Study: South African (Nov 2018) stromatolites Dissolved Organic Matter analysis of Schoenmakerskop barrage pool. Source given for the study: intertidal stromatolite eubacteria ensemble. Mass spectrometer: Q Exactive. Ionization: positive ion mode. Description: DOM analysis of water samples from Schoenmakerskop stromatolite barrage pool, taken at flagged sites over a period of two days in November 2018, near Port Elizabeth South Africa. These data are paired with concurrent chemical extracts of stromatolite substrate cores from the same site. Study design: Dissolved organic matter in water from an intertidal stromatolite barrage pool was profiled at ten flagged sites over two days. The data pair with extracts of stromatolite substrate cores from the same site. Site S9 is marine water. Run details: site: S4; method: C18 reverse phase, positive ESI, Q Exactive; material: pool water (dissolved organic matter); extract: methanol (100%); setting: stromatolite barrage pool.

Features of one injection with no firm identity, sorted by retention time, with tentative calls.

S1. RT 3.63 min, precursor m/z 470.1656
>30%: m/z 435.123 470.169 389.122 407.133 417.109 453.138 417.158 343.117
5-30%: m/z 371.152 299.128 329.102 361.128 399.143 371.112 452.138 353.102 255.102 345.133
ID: Losses from the precursor: NH3 to 453.138. No confident formula. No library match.

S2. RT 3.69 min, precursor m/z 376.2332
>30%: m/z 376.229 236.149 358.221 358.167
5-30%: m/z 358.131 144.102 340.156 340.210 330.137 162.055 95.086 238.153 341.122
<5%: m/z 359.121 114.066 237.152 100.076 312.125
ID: Losses from the precursor: H2O to 358.221. Low-mass fragments fit 144.102 C7H14NO2+, 114.066 C4H8N3O+, 100.076 C5H10NO+, 95.086 C7H11+. No confident formula. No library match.

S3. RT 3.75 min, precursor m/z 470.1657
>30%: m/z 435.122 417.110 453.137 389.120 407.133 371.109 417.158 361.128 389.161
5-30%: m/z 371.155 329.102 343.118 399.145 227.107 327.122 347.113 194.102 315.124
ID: Assigned ions: 407.133 C20H23O9+, 361.128 C19H21O7+, 343.118 C19H19O6+, 329.102 C18H17O6+. Best ion formula, uncertain: C21H28NO11+.

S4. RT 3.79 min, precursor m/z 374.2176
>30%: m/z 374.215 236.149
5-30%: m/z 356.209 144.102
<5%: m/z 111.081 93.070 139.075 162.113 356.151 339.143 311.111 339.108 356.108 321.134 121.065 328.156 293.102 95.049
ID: Fragment formulas: 236.149 C10H22NO5+, 144.102 C7H14NO2+. Tentatively the lipid LDGTS 8:2;O (C18H31NO7, [M+H]+).

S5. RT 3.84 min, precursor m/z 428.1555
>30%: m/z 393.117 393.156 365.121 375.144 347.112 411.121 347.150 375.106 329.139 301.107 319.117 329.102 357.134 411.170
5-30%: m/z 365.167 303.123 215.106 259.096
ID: Losses from the precursor: H2O + NH3 to 393.117. Fragment formulas: 393.117 C19H21O9+, 375.106 C19H19O8+, 347.112 C18H19O7+, 301.107 C17H17O5+. Best ion formula, uncertain: C19H26NO10+.

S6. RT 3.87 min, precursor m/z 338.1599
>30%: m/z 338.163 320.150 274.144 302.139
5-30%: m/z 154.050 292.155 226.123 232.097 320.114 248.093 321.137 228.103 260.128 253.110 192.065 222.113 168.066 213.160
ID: Losses from the precursor: 2 H2O to 302.139, CH2O2 to 292.155, CH2O2 + H2O to 274.144. Low-mass fragments fit 168.066 C8H10NO3+, 154.050 C7H8NO3+. No confident formula. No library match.

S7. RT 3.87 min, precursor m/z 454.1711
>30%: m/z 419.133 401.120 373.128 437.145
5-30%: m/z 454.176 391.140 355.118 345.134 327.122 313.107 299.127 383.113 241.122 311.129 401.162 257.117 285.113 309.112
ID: Losses from the precursor: NH3 to 437.145, H2O + NH3 to 419.133. Ion C21H28NO10+, likely [M+NH4]+ of C21H24O10; structure open. This scan alone may not settle the call.

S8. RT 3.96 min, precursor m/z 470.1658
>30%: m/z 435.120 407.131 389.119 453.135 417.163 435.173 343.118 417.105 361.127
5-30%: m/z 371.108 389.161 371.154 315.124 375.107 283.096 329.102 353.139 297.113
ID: No confident formula. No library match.

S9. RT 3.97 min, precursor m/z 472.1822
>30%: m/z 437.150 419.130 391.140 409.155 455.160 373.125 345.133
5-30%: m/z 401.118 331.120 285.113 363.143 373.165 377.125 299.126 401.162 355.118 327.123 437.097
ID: The ion is C21H30NO11+. This scan alone may not settle the call.

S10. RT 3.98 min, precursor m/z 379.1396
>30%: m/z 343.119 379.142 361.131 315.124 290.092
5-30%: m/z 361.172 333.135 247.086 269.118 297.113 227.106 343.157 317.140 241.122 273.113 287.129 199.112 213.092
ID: Losses from the precursor: 2 H2O to 343.119, CH2O2 + H2O to 315.124. No confident formula. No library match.

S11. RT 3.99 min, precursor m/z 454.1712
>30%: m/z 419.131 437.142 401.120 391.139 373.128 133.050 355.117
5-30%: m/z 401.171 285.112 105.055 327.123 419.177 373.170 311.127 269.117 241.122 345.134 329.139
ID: Peaks explained: 391.139 C20H23O8+, 373.128 C20H21O7+, 355.117 C20H19O6+, 133.050 C5H9O4+. Ion C21H28NO10+, likely [M+NH4]+ of C21H24O10; structure open.

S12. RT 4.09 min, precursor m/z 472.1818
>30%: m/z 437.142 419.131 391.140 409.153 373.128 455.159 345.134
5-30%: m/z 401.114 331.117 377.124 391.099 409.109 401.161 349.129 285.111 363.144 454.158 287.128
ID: No confident formula. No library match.

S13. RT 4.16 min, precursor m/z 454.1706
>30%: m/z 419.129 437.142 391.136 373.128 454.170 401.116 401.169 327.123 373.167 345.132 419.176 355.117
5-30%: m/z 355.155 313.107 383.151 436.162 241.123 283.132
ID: Ion C21H28NO10+, likely [M+NH4]+ of C21H24O10; structure open. This scan alone may not settle the call.

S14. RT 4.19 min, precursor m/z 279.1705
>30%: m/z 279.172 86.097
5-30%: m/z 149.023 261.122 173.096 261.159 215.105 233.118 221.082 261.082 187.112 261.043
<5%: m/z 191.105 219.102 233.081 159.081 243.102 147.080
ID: Losses from the precursor: H2O to 261.159. Assigned ions: 149.023 C8H5O3+, 86.097 C5H12N+. Ion C15H23N2O3+, likely [M+H]+ of C15H22N2O3; structure open.
Candidates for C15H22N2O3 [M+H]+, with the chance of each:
  tolycaine, CCN(CC)CC(=O)Nc1c(C)cccc1C(=O)OC: 0.40
  something else: 0.60

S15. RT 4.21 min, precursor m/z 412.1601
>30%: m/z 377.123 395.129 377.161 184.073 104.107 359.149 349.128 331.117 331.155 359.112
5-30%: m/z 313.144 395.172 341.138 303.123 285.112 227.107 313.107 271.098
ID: Losses from the precursor: H2O + NH3 to 377.123. Low-mass fragments fit 104.107 C5H14NO+. Often a marker: 104.107 (choline); isomers are possible. No confident formula. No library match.

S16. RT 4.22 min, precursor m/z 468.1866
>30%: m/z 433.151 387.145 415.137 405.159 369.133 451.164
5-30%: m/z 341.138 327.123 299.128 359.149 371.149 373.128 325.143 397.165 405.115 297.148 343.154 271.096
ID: Ion C22H30NO10+, likely [M+NH4]+ of C22H26O10; structure open. This scan alone may not settle the call.

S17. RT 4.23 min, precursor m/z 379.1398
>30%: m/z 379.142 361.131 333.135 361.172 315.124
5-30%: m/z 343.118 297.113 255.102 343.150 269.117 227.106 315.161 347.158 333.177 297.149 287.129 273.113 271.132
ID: Losses from the precursor: 2 H2O to 343.118, CH2O2 to 333.135, CH2O2 + H2O to 315.124. Main product ions: 343.118 C19H19O6+, 297.113 C18H17O4+, 269.117 C17H17O3+, 255.102 C16H15O3+. The ion is C19H23O8+.

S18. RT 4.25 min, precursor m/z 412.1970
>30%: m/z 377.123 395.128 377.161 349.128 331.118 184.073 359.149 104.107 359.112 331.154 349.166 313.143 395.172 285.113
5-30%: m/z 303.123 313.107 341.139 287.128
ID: Losses from the precursor: H2O + NH3 to 377.161. Low-mass fragments fit 104.107 C5H14NO+. Often a marker: 104.107 (choline); isomers are possible. No confident formula. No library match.

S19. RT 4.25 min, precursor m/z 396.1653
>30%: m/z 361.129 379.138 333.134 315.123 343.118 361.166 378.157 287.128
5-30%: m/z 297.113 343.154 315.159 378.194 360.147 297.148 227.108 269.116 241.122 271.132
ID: Losses from the precursor: NH3 to 379.138, H2O + NH3 to 361.129. Candidate ion formulas, none certain: C19H26NO8+, score 0.94. Assuming C19H26NO8+: peaks explained: 379.138 C19H23O8+, 361.129 C19H21O7+, 333.134 C18H21O6+, 315.123 C18H19O5+. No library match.

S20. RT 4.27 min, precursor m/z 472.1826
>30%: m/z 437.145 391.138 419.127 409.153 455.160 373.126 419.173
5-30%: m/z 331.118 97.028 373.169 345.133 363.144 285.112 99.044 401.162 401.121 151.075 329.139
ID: Losses from the precursor: H2O + NH3 to 437.145. Low-mass fragments fit 99.044 C5H7O2+, 97.028 C5H5O2+. No confident formula. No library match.

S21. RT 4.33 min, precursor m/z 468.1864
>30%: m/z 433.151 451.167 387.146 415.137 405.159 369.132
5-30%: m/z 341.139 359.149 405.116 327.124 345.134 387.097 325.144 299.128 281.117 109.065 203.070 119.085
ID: Fragments: 359.149 C20H23O6+, 345.134 C19H21O6+, 341.139 C20H21O5+, 325.144 C20H21O4+, 299.128 C18H19O4+, 109.065 C7H9O+. Ion C22H30NO10+, likely [M+NH4]+ of C22H26O10; structure open.

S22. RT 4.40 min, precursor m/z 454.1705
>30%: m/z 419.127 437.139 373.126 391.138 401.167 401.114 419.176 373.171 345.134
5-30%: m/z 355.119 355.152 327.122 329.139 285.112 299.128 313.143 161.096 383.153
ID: No confident formula. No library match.

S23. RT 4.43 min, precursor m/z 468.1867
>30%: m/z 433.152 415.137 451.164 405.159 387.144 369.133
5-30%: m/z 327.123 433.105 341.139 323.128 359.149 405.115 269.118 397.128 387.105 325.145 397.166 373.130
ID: Fragment formulas: 387.144 C21H23O7+, 369.133 C21H21O6+, 341.139 C20H21O5+, 327.123 C19H19O5+. Ion C22H30NO10+, likely [M+NH4]+ of C22H26O10; structure open.

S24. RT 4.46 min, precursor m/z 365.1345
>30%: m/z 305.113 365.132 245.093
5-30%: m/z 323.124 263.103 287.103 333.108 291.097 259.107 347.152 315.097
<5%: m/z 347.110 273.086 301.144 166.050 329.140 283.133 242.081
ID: Losses from the precursor: CH4O to 333.108, C2H2O to 323.124, C2H4O2 to 305.113. Candidate ion formulas, none certain: C17H21N2O7+, score 0.68. Top candidate: [M+H]+ of C17H20N2O7. Assuming C17H21N2O7+: fragment formulas: 305.113 C15H17N2O5+, 245.093 C13H13N2O3+. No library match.

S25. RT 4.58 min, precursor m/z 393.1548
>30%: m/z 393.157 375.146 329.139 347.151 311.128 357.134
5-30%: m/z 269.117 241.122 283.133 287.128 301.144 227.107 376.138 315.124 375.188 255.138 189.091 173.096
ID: Losses from the precursor: 2 H2O to 357.134, CH2O2 + H2O to 329.139. Main product ions: 357.134 C20H21O6+, 329.139 C19H21O5+, 311.128 C19H19O4+, 283.133 C18H19O3+, 269.117 C17H17O3+, 241.122 C16H17O2+. Ion C20H25O8+, likely [M+H]+ of C20H24O8; structure open.
